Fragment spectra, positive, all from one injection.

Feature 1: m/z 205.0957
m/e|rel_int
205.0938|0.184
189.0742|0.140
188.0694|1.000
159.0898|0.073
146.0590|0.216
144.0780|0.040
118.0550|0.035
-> [M+H]+ of C11H12N2O2, probably Tryptophan, NC(Cc1c[nH]c2ccccc12)C(=O)O. Class: Indoles and derivatives. RT = 1.4 min.
Chance of each structure for C11H12N2O2 [M+H]+: Tryptophan, NC(Cc1c[nH]c2ccccc12)C(=O)O: 0.82 | not listed: 0.18
Peak formulas, by exact mass: 146.0590 C9H8NO+ | 159.0898 C10H11N2+ tryptophan immonium | 188.0694 C11H10NO2+

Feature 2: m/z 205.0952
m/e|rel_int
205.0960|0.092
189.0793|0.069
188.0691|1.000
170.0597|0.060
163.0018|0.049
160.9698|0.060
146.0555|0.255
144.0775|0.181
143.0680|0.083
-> [M+H]+ of C11H12N2O2, probably Tryptophan, NC(Cc1c[nH]c2ccccc12)C(=O)O. Class: Indoles and derivatives. A better scan would help confirm this. RT = 1.3 min.
Chance of each structure for C11H12N2O2 [M+H]+: Tryptophan, NC(Cc1c[nH]c2ccccc12)C(=O)O: 0.87 | not listed: 0.13
Peak formulas, by exact mass: 170.0597 C11H8NO+ | 188.0691 C11H10NO2+ | 205.0960 C11H13N2O2+ precursor

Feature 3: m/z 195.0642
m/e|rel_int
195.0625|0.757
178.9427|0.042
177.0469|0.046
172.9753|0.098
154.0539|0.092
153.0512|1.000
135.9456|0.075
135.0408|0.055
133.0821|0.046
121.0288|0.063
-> Best ion formula, uncertain: C10H11O4+. A better scan would help confirm this. RT = 1.3 min

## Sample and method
Source: Homo sapiens
Mass spectrometer: maXis
Material: urine
Clinical group: healthy
Data set: DrugMetabolism
Accession: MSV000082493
